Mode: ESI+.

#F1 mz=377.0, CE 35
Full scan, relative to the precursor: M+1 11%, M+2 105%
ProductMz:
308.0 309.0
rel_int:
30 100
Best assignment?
Likely inorganic or metal-containing ion. A better scan would help confirm this. (p = 0.78). RT = 804 s

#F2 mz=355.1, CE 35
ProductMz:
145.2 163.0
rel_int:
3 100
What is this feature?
Composition C16H19O9+; not identified further. A better scan would help confirm this. RT = 821 s

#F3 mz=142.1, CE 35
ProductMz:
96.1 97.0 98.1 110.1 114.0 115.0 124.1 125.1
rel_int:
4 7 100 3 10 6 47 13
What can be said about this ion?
Best ion formula, uncertain: C6H12N3O+. A better scan would help confirm this. (p = 0.81). RT = 820 s

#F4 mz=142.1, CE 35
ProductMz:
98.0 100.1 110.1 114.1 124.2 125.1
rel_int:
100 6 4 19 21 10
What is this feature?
Best ion formula, uncertain: C6H12N3O+. A better scan would help confirm this. RT = 807 s

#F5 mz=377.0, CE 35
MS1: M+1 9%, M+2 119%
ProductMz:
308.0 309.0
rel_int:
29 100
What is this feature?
Likely inorganic or metal-containing ion. A better scan would help confirm this. (p = 0.78). RT = 802 s

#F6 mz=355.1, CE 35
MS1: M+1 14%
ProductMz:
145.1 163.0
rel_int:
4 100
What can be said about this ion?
[M+H]+ of C16H18O9; probably Chlorogenic Acid, O=C(C=Cc1ccc(O)c(O)c1)OC1CC(O)(C(=O)O)CC(O)C1O or a near isomer. A better scan would help confirm this. (p = 0.81). RT = 826 s.
Candidates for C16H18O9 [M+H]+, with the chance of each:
- Chlorogenic Acid, O=C(C=Cc1ccc(O)c(O)c1)OC1CC(O)(C(=O)O)CC(O)C1O 43%
- Cryptochlorogenic acid, O=C(C=Cc1ccc(O)c(O)c1)OC1C(O)CC(O)(C(=O)O)CC1O 10%
- 1-Caffeoylquinic acid, O=C(C=Cc1ccc(O)c(O)c1)OC1(C(=O)O)CC(O)C(O)C(O)C1 8%
- O=C(C=Cc1ccc(O)c(O)c1)OC1CC(O)C(C(=O)O)C(O)C1O 3%
- O=C(C=Cc1ccc(O)c(O)c1)OC(=O)C1(O)CC(O)C(O)C(O)C1 3%
- something else 33%

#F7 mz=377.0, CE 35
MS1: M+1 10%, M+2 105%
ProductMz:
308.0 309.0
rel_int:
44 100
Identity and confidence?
Likely inorganic or metal-containing ion. A better scan would help confirm this. (p = 0.78). RT = 805 s

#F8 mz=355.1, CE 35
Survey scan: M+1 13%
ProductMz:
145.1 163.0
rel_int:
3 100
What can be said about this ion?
Composition C16H19O9+; not identified further. A better scan would help confirm this. RT = 823 s

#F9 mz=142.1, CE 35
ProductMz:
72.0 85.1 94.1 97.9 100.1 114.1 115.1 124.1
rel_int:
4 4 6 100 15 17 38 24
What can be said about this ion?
Best ion formula, uncertain: C6H12N3O+. A better scan would help confirm this. RT = 809 s

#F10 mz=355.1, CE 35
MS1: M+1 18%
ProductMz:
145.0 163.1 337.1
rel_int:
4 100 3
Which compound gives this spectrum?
[M+H]+ of C16H18O9; probably Chlorogenic Acid, O=C(C=Cc1ccc(O)c(O)c1)OC1CC(O)(C(=O)O)CC(O)C1O or a near isomer. A better scan would help confirm this. (p = 0.81). RT = 817 s.
Candidates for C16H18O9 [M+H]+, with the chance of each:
- Chlorogenic Acid, O=C(C=Cc1ccc(O)c(O)c1)OC1CC(O)(C(=O)O)CC(O)C1O 43%
- Cryptochlorogenic acid, O=C(C=Cc1ccc(O)c(O)c1)OC1C(O)CC(O)(C(=O)O)CC1O 10%
- 1-Caffeoylquinic acid, O=C(C=Cc1ccc(O)c(O)c1)OC1(C(=O)O)CC(O)C(O)C(O)C1 8%
- O=C(C=Cc1ccc(O)c(O)c1)OC1CC(O)C(C(=O)O)C(O)C1O 3%
- O=C(C=Cc1ccc(O)c(O)c1)OC(=O)C1(O)CC(O)C(O)C(O)C1 3%
- something else 33%

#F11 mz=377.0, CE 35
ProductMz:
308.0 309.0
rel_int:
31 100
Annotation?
Likely inorganic or metal-containing ion. A better scan would help confirm this. (p = 0.78). RT = 812 s

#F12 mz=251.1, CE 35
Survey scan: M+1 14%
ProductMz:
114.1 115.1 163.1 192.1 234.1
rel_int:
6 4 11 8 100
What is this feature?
Best ion formula, uncertain: C13H19N2O3+. A better scan would help confirm this. RT = 823 s

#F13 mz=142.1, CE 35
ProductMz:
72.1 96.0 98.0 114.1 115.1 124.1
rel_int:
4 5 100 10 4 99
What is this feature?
Composition C6H12N3O+; not identified further. A better scan would help confirm this. RT = 824 s

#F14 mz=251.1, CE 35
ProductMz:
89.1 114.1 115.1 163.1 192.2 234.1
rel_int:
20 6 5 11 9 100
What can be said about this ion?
Best ion formula, uncertain: C13H19N2O3+. A better scan would help confirm this. RT = 821 s

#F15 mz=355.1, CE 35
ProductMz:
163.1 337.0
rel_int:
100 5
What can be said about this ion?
Composition C16H19O9+; not identified further. A better scan would help confirm this. RT = 820 s

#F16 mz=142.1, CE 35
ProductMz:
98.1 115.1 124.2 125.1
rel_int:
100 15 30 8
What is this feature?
Best ion formula, uncertain: C6H12N3O+. A better scan would help confirm this. RT = 806 s

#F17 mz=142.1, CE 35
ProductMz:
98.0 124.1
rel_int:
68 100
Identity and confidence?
Best ion formula, uncertain: C6H12N3O+. A better scan would help confirm this. RT = 825 s

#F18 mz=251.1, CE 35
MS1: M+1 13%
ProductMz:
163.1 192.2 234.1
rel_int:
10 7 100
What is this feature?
Best ion formula, uncertain: C13H19N2O3+. A better scan would help confirm this. RT = 826 s

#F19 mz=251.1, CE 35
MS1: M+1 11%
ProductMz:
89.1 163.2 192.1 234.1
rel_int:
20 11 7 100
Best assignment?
Best ion formula, uncertain: C13H19N2O3+. A better scan would help confirm this. RT = 824 s

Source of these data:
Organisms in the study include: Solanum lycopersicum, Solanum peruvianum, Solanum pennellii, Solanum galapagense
Mass spectrometer: LTQ-FT (Thermo Fisher Scientific)
Sample metadata: organism: Solanum pennellii; cultivar: LA0716; tissue: fruit
Project: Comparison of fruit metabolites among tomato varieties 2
